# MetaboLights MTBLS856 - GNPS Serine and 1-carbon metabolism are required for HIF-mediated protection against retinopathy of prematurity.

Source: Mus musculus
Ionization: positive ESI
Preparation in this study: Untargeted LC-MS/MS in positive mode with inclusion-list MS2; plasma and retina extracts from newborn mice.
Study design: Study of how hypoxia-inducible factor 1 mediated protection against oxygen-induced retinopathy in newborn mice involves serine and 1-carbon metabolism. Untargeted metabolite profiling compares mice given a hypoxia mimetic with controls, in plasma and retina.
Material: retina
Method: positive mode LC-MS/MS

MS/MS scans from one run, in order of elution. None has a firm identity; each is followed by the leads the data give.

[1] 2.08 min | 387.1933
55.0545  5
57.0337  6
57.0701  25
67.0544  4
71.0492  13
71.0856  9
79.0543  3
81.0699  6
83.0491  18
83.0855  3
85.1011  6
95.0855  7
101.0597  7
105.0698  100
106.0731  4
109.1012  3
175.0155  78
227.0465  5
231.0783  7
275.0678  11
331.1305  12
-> Tentative composition C21H27N2O5+. A better scan would help confirm this.
Peak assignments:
105.0698: C8H9+
101.0597: C5H9O2+
95.0855: C7H11+
85.1011: C6H13+
83.0491: C5H7O+
81.0699: C6H9+
71.0856: C5H11+
71.0492: C4H7O+
67.0544: C5H7+
57.0701: C4H9+
57.0337: C3H5O+
55.0545: C4H7+

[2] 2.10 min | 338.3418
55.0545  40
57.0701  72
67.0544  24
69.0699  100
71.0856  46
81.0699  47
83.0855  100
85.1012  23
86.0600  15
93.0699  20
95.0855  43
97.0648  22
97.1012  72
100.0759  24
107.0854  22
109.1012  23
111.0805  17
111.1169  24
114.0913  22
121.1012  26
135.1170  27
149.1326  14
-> Likely formula C22H43NO ([M+H]+, ion C22H44NO+). Class: Fatty Acyls.
Peak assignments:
149.1326: C11H17+ (C11H27NO lost)
135.1170: C10H15+
121.1012: C9H13+
114.0913: C6H12NO+
111.1169: C8H15+
111.0805: C7H11O+
109.1012: C8H13+
107.0854: C8H11+
100.0759: C5H10NO+
97.1012: C7H13+
97.0648: C6H9O+
95.0855: C7H11+
93.0699: C7H9+
86.0600: C4H8NO+
85.1012: C6H13+
83.0855: C6H11+
81.0699: C6H9+
71.0856: C5H11+
69.0699: C5H9+
67.0544: C5H7+
57.0701: C4H9+
55.0545: C4H7+

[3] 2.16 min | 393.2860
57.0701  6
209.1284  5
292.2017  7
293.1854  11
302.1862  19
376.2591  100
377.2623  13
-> [M+NH4]+ of C21H33N3O3; best candidate, uncertain: CC(C)(C)C(=O)Nc1cc(NC(=O)C(C)(C)C)cc(NC(=O)C(C)(C)C)c1. Class: Benzene and substituted derivatives.
Possible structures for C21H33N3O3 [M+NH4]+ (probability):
CC(C)(C)C(=O)Nc1cc(NC(=O)C(C)(C)C)cc(NC(=O)C(C)(C)C)c1, p=67%
N-[3,5-bis(2-methylbutanoylamino)phenyl]-2-methylbutanamide, CCC(C)C(=O)Nc1cc(NC(=O)C(C)CC)cc(NC(=O)C(C)CC)c1, p=5%
not listed, p=28%
Peak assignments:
376.2591: C21H34N3O3+ (NH3 lost)
293.1854: C16H25N2O3+ (C5H12N2 lost)
292.2017: C16H26N3O2+ (C5H11NO lost)
209.1284: C11H17N2O2+ (C10H20N2O lost)
57.0701: C4H9+

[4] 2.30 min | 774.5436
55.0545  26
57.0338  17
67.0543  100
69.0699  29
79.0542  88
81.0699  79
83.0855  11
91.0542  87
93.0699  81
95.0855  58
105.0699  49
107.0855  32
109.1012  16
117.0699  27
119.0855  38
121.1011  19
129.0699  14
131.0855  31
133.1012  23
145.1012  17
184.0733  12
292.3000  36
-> Tentative composition C45H77NO7P+. Class: Glycerophospholipids.
Peak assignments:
292.3000: C20H38N+
184.0733: C5H15NO4P+
145.1012: C11H13+
133.1012: C10H13+
131.0855: C10H11+
129.0699: C10H9+
121.1011: C9H13+
119.0855: C9H11+
117.0699: C9H9+
109.1012: C8H13+
107.0855: C8H11+
105.0699: C8H9+
95.0855: C7H11+
93.0699: C7H9+
91.0542: C7H7+
83.0855: C6H11+
81.0699: C6H9+
79.0542: C6H7+
69.0699: C5H9+
67.0543: C5H7+
57.0338: C3H5O+
55.0545: C4H7+

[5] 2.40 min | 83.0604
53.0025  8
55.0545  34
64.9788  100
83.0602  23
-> Composition C4H7N2+; not identified further.

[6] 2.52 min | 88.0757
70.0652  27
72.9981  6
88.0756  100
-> Likely formula C4H9NO ([M+H]+, ion C4H10NO+). A better scan would help confirm this.
Possible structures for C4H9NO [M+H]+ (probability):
2-(1-Aziridinyl)ethanol, OCCN1CC1, p=24%
(1-methylaziridin-2-yl)methanol, CN1CC1CO, p=4%
not listed, p=72%
Peak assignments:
88.0756: C4H10NO+ (precursor)
70.0652: C4H8N+ (H2O lost)

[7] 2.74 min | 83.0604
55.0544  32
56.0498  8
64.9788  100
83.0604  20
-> Likely formula C4H6N2 ([M+H]+, ion C4H7N2+).

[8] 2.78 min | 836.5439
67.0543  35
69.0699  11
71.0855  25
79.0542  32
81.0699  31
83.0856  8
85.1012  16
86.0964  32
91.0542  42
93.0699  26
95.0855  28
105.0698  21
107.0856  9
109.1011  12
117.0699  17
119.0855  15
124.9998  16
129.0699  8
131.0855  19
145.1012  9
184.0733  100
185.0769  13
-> Tentative composition C46H79NO10P+. Class: Glycerophospholipids.
Peak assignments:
184.0733: C5H15NO4P+
145.1012: C11H13+
131.0855: C10H11+
129.0699: C10H9+
124.9998: C2H6O4P+
119.0855: C9H11+
117.0699: C9H9+
109.1011: C8H13+
107.0856: C8H11+
105.0698: C8H9+
95.0855: C7H11+
93.0699: C7H9+
91.0542: C7H7+
86.0964: C5H12N+
85.1012: C6H13+
83.0856: C6H11+
81.0699: C6H9+
79.0542: C6H7+
71.0855: C5H11+
69.0699: C5H9+
67.0543: C5H7+

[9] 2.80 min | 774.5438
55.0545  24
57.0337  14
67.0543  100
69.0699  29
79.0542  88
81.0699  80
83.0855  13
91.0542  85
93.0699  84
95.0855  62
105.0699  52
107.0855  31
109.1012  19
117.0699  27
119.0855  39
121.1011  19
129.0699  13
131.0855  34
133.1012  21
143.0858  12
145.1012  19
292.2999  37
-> Tentative composition C45H77NO7P+. Class: Glycerophospholipids.
Peak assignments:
292.2999: C20H38N+
145.1012: C11H13+
143.0858: C11H11+
133.1012: C10H13+
131.0855: C10H11+
129.0699: C10H9+
121.1011: C9H13+
119.0855: C9H11+
117.0699: C9H9+
109.1012: C8H13+
107.0855: C8H11+
105.0699: C8H9+
95.0855: C7H11+
93.0699: C7H9+
91.0542: C7H7+
83.0855: C6H11+
81.0699: C6H9+
79.0542: C6H7+
69.0699: C5H9+
67.0543: C5H7+
57.0337: C3H5O+
55.0545: C4H7+

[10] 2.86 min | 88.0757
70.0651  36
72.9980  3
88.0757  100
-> Likely formula C4H9NO ([M+H]+, ion C4H10NO+). A better scan would help confirm this.
Possible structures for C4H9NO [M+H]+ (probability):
2-(1-Aziridinyl)ethanol, OCCN1CC1, p=24%
(1-methylaziridin-2-yl)methanol, CN1CC1CO, p=4%
3-aminobut-3-en-2-ol, C=C(N)C(C)O, p=3%
not listed, p=69%
Peak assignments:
88.0757: C4H10NO+ (precursor)
70.0651: C4H8N+ (H2O lost)

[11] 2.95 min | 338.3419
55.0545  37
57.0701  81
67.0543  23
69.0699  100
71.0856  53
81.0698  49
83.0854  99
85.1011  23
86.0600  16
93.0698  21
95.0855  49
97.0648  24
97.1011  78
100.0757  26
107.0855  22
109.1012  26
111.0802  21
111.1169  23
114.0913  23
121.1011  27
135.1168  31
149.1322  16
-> Likely formula C22H43NO ([M+H]+, ion C22H44NO+). Class: Fatty Acyls.
Peak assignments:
149.1322: C11H17+ (C11H27NO lost)
135.1168: C10H15+
121.1011: C9H13+
114.0913: C6H12NO+
111.1169: C8H15+
111.0802: C7H11O+
109.1012: C8H13+
107.0855: C8H11+
100.0757: C5H10NO+
97.1011: C7H13+
97.0648: C6H9O+
95.0855: C7H11+
93.0698: C7H9+
86.0600: C4H8NO+
85.1011: C6H13+
83.0854: C6H11+
81.0698: C6H9+
71.0856: C5H11+
69.0699: C5H9+
67.0543: C5H7+
57.0701: C4H9+
55.0545: C4H7+

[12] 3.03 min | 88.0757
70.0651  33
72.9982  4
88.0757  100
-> Likely formula C4H9NO ([M+H]+, ion C4H10NO+). A better scan would help confirm this.
Possible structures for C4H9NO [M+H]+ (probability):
2-(1-Aziridinyl)ethanol, OCCN1CC1, p=24%
2-(methylamino)prop-2-en-1-ol, C=C(CO)NC, p=5%
not listed, p=71%
Peak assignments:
88.0757: C4H10NO+ (precursor)
70.0651: C4H8N+ (H2O lost)

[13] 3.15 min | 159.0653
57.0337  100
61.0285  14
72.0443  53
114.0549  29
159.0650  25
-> Likely formula C7H10O4 ([M+H]+, ion C7H11O4+).
Possible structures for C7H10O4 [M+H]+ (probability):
[(E)-3-acetyloxyprop-2-enyl] acetate, CC(=O)OC=CCOC(C)=O, p=10%
oxiran-2-ylmethyl 2-methyloxirane-2-carboxylate, CC1(C(=O)OCC2CO2)CO1, p=4%
not listed, p=86%
Peak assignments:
159.0650: C7H11O4+ (precursor)
61.0285: C2H5O2+ (C5H6O2 lost)
57.0337: C3H5O+ (C4H6O3 lost)

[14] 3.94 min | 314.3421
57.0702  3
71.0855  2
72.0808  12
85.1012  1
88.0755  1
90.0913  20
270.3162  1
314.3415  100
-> Likely hexadecyl-(2-hydroxyethyl)-dimethylazanium, CCCCCCCCCCCCCCCC[N+](C)(C)CCO or a close isomer (C20H44NO, [M]+). Class: Organonitrogen compounds.
Possible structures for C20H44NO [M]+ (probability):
hexadecyl-(2-hydroxyethyl)-dimethylazanium, CCCCCCCCCCCCCCCC[N+](C)(C)CCO, p=74%
not listed, p=26%
Peak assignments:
314.3415: C20H44NO+ (precursor)
270.3162: C18H40N+ (C2H4O lost)
90.0913: C4H12NO+
88.0755: C4H10NO+
85.1012: C6H13+
72.0808: C4H10N+
71.0855: C5H11+
57.0702: C4H9+

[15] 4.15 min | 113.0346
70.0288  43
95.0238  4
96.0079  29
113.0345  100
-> [M+H]+ of C4H4N2O2, probably Uracil, O=c1cc[nH]c(=O)[nH]1. Class: Diazines.
Possible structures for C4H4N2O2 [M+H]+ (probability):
Uracil, O=c1cc[nH]c(=O)[nH]1, p=80%
not listed, p=20%
Peak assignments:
113.0345: C4H5N2O2+ (precursor)
96.0079: C4H2NO2+ (NH3 lost)
95.0238: C4H3N2O+ (H2O lost)
70.0288: C3H4NO+ (HNCO lost)

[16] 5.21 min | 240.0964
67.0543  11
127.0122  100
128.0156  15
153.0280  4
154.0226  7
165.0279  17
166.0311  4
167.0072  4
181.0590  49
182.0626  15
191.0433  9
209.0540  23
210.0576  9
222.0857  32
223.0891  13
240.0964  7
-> Composition C13H17ClNO+; not identified further. What was isolated is the M+2 isotope of that ion.

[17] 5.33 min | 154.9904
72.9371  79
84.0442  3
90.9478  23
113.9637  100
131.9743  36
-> Likely inorganic or metal-containing ion.

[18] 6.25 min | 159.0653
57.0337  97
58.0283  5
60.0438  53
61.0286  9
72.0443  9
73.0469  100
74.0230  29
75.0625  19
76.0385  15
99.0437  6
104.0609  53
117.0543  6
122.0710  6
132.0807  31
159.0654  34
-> Tentative composition C7H11O4+. Much of the strong signal is not assigned to this ion.

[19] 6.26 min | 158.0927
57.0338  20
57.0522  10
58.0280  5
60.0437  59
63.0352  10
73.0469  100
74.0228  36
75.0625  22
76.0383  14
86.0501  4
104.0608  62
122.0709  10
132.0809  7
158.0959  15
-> Precursor loses 3 H2O to 104.0608. Fragments with one fitting formula: 57.0338 C3H5O+.

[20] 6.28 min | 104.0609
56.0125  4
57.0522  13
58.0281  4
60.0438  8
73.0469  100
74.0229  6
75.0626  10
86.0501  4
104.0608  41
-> Likely siloxane background ion.

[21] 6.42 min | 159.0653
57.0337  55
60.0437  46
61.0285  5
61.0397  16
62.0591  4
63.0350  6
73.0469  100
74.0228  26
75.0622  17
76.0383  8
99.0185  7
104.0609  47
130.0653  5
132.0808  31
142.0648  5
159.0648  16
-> Tentative composition C7H11O4+. Much of the strong signal is not assigned to this ion.

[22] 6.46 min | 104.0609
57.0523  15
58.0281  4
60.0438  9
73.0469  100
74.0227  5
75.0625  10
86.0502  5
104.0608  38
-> Likely siloxane background ion.
